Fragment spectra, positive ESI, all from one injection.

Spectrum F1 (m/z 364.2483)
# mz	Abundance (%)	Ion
332.266	100
332.224	39
304.271	40
300.204	21
204.138	20	C13H18NO+
176.107	53	C11H14NO+
153.091	10	C9H13O2+
148.076	22
139.112	11	C9H15O+
135.080	9	C9H11O+
134.060	12
121.101	13	C9H13+
111.080	14	C7H11O+
111.044	10	C6H7O2+
95.086	13	C7H11+
93.070	10	C7H9+
83.086	17	C6H11+
81.070	14	C6H9+
Interpretation: Ion formula probably C21H34NO4+. Estimated probability 0.78. Elutes at 10.6 min.

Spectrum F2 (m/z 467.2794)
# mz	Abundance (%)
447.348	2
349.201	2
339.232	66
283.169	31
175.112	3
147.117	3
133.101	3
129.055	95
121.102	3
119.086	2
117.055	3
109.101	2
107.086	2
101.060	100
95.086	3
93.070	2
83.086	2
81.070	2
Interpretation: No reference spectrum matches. Formula candidates: C29H39O5+ (98% of fragment height). Under C29H39O5+: fragment formulas: 339.232 C23H31O2+, 283.169 C19H23O2+, 129.055 C6H9O3+, 101.060 C5H9O2+. Elutes at 10.7 min.

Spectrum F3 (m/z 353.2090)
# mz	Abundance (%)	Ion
353.209	100	C21H30NaO3+ (precursor)
321.211	3
289.179	5	C18H25O3+ loss of C3H5Na
243.174	3	C17H23O+
227.127	5
191.107	8	C12H15O2+
165.091	13	C10H13O2+
143.070	7	C7H11O3+
133.086	4
121.101	3	C9H13+
121.065	24	C8H9O+
119.086	3	C9H11+
111.081	4	C7H11O+
95.086	4	C7H11+
93.070	6	C7H9+
89.060	7
85.101	4	C6H13+
81.070	4	C6H9+
Interpretation: Ion formula probably C21H30NaO3+. Estimated probability 0.85. Elutes at 10.7 min.
Chance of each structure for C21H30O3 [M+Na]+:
  21-hydroxyprogesterone64-85-7, CC12CCC(=O)C=C1CCC1C2CCC2(C)C(C(=O)CO)CCC12 (24%)
  hydroxyprogesterone, CC(=O)C1(O)CCC2C3CCC4=CC(=O)CCC4(C)C3CCC21C (18%)
  6beta-hydroxyprogesterone, CC(=O)C1CCC2C3CC(O)C4=CC(=O)CCC4(C)C3CCC12C (8%)
  testosterone acetate, CC(=O)OC1CCC2C3CCC4=CC(=O)CCC4(C)C3CCC12C (4%)
  something else (46%)

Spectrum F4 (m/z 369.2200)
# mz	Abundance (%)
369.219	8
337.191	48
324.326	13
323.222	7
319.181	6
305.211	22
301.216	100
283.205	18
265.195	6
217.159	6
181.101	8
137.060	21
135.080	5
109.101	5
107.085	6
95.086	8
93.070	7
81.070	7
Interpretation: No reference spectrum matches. No confident formula. By mass alone: 135.080 C9H11O+, 109.101 C8H13+, 107.085 C8H11+, 95.086 C7H11+, 93.070 C7H9+, 81.070 C6H9+. Elutes at 10.9 min.

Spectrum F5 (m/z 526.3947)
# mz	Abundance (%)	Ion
509.405	15
447.344	5
327.201	19	C14H31O8+
283.175	5	C12H27O7+
271.263	4	C17H35O2+
227.201	26	C14H27O2+
184.134	9	C10H18NO2+
177.113	21	C8H17O4+
142.159	6
133.086	65	C6H13O3+
121.101	5	C9H13+
117.091	5	C6H13O2+
117.055	15	C5H9O3+
97.101	4	C7H13+
95.086	5	C7H11+
89.060	100	C4H9O2+
85.101	23	C6H13+
81.070	4	C6H9+
Interpretation: Likely formula C26H52O9 ([M+NH4]+, ion C26H56NO9+). Estimated probability 0.89. Elutes at 10.9 min.
Chance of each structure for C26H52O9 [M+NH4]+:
  CCCCCCCCCCCCOCCOCCOCCOCCOCCOCCOCC(=O)O (18%)
  something else (82%)

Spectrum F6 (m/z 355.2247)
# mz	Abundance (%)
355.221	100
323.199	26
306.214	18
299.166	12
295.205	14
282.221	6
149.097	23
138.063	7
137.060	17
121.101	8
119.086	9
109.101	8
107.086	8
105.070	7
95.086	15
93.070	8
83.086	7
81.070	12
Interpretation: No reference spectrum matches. No confident formula. Mass differences fit CH4O to 323.199, C2H4O2 to 295.205. By mass alone: 149.097 C10H13O+, 121.101 C9H13+, 119.086 C9H11+, 109.101 C8H13+, 107.086 C8H11+, 105.070 C8H9+, 95.086 C7H11+, 93.070 C7H9+, 83.086 C6H11+, 81.070 C6H9+. Elutes at 11.0 min.

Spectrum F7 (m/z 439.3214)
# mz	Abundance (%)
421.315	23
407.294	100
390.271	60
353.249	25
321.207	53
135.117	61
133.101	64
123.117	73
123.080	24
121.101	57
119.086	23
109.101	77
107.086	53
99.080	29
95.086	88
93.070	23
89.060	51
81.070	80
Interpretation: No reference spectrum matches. No confident formula. Mass differences fit CH4O to 407.294. By mass alone: 135.117 C10H15+, 133.101 C10H13+, 123.117 C9H15+, 121.101 C9H13+, 119.086 C9H11+, 109.101 C8H13+, 107.086 C8H11+, 99.080 C6H11O+, 95.086 C7H11+, 93.070 C7H9+, 89.060 C4H9O2+, 81.070 C6H9+. Elutes at 11.2 min.

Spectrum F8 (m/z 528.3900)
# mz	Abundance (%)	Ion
447.309	12
415.284	5	C26H39O4+
361.238	35
233.155	8	C15H21O2+
207.138	100	C13H19O2+
205.122	2
177.128	4	C12H17O+
165.091	7	C10H13O2+
133.102	5	C10H13+
131.086	2
119.086	2
109.101	2
107.086	2
105.070	2
95.086	6	C7H11+
89.060	6
83.086	2
81.070	4	C6H9+
Interpretation: Ion formula probably C29H54NO7+. A better scan would help confirm this. Estimated probability 0.73. Elutes at 11.2 min.

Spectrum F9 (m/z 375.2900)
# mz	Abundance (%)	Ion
343.268	100
343.228	69
325.251	14
259.169	21	C17H23O2+
191.143	13	C13H19O+
191.107	30	C12H15O2+
179.107	24	C11H15O2+
161.097	26	C11H13O+
147.117	30	C11H15+
133.101	42	C10H13+
123.080	13	C8H11O+
119.086	22	C9H11+
107.086	13	C8H11+
105.070	21	C8H9+
95.086	21	C7H11+
93.070	17	C7H9+
91.054	17	C7H7+
81.070	16	C6H9+
Interpretation: The ion is C24H39O3+. Estimated probability 1.00. Elutes at 11.3 min.

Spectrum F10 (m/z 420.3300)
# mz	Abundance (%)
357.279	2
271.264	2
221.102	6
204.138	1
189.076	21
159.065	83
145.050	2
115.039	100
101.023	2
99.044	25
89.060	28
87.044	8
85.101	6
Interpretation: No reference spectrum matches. No confident formula. By mass alone: 159.065 C7H11O4+, 115.039 C5H7O3+, 99.044 C5H7O2+, 89.060 C4H9O2+, 87.044 C4H7O2+, 85.101 C6H13+. Elutes at 11.4 min.

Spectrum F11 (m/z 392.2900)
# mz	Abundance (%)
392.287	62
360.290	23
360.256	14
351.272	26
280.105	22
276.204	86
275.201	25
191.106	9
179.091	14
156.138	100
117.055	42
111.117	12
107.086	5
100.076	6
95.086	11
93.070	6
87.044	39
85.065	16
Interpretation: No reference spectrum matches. No confident formula. By mass alone: 156.138 C9H18NO+, 117.055 C5H9O3+, 111.117 C8H15+, 107.086 C8H11+, 100.076 C5H10NO+, 95.086 C7H11+, 93.070 C7H9+, 87.044 C4H7O2+, 85.065 C5H9O+. Elutes at 11.4 min.

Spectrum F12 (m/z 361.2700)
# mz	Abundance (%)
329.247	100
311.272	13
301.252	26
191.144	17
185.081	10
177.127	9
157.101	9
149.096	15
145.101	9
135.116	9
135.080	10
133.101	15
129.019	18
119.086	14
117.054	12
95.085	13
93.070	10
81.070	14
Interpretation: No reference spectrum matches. No confident formula. By mass alone: 157.101 C12H13+, 149.096 C10H13O+, 135.116 C10H15+, 133.101 C10H13+, 129.019 C5H5O4+, 119.086 C9H11+, 117.054 C5H9O3+, 95.085 C7H11+, 93.070 C7H9+, 81.070 C6H9+. Elutes at 11.4 min.

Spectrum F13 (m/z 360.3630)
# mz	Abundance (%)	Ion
360.363	100	C25H46N+ (precursor)
268.300	18	C18H38N+ loss of C7H8
91.054	26	C7H7+
Interpretation: [M]+ of C25H46N; probably Cetalkonium, CCCCCCCCCCCCCCCC[N+](C)(C)Cc1ccccc1 or a near isomer. Class: Benzene and substituted derivatives. Estimated probability 0.89. Elutes at 12.3 min.
Chance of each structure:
  Cetalkonium, CCCCCCCCCCCCCCCC[N+](C)(C)Cc1ccccc1 as [M]+ (89%)
  N-benzyloctadecan-1-amine, CCCCCCCCCCCCCCCCCCNCc1ccccc1 as [M+H]+ (3%)
  something else (8%)

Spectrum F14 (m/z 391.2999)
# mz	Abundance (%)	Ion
391.299	100	C28H39O+ (precursor)
267.175	4	C19H23O+
265.159	21	C19H21O+
264.150	4	C19H20O+•
239.144	7	C17H19O+
237.128	9	C17H17O+
223.112	4	C16H15O+
173.096	26	C12H13O+
155.086	8	C12H11+
149.023	9
123.117	4	C9H15+
109.101	7	C8H13+
107.086	7	C8H11+
105.070	18	C8H9+
97.101	7	C7H13+
95.086	12	C7H11+
83.086	10	C6H11+
81.070	8	C6H9+
Interpretation: The ion is C28H39O+. A better scan would help confirm this. Estimated probability 0.91. Elutes at 12.4 min.

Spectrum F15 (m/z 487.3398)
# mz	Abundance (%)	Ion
487.338	100	C28H48NaO5+ (precursor)
413.765	3
381.279	4	C26H37O2+
171.118	16	C13H15+
155.144	18	C10H19O+
150.835	2
137.132	48	C10H17+
110.075	3
99.982	2
97.101	16	C7H13+
95.086	9	C7H11+
83.086	4	C6H11+
75.016	2
Interpretation: Likely formula C28H48O5 ([M+Na]+, ion C28H48NaO5+). Another ion of the same compound would help confirm this. Estimated probability 0.79. Elutes at 12.5 min.

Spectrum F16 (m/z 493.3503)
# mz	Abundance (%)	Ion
493.351	100	C27H50NaO6+ (precursor)
475.328	1
349.235	44	C19H34NaO4+
342.412	1
327.253	37	C19H35O4+
324.142	1
194.957	1
188.914	1
170.914	1
127.112	11	C8H15O+
114.077	1
109.101	2	C8H13+
85.059	1
82.112	1
Interpretation: Ion formula probably C27H50NaO6+. Elutes at 12.5 min.

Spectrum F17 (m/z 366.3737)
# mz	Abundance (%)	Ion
366.373	100	C24H48NO+ (precursor)
284.295	87	C18H38NO+ loss of C6H10
102.091	3
88.076	4	C4H10NO+
83.086	3
Interpretation: [M+H]+ of C24H47NO; probably N-cyclohexyloctadecanamide, CCCCCCCCCCCCCCCCCC(=O)NC1CCCCC1 or a near isomer. Class: Fatty Acyls. Estimated probability 0.78. Elutes at 13.0 min.
Chance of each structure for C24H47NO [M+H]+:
  N-cyclohexyloctadecanamide, CCCCCCCCCCCCCCCCCC(=O)NC1CCCCC1 (78%)
  something else (22%)

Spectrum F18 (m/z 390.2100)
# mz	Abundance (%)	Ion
373.186	100
340.823	2
245.139	7	C12H21O5+
227.129	9
221.936	2
207.101	4
206.930	2
187.097	89	C9H15O4+
169.087	15	C9H13O3+
147.065	6	C6H11O4+
140.104	2
133.102	2
129.055	19	C6H9O3+
111.044	37	C6H7O2+
101.060	10	C5H9O2+
93.070	2
86.097	2
83.049	7	C5H7O+
Interpretation: Ion formula probably C16H33NNaO8+. Another ion of the same compound would help confirm this. Estimated probability 0.51. Elutes at 13.2 min.

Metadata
Source given for the study: environmental samples
MS platform: Q Exactive
Material: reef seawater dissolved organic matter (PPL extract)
Extract: solid-phase extraction (PPL)
Setting: coral reef, Moorea
Dataset: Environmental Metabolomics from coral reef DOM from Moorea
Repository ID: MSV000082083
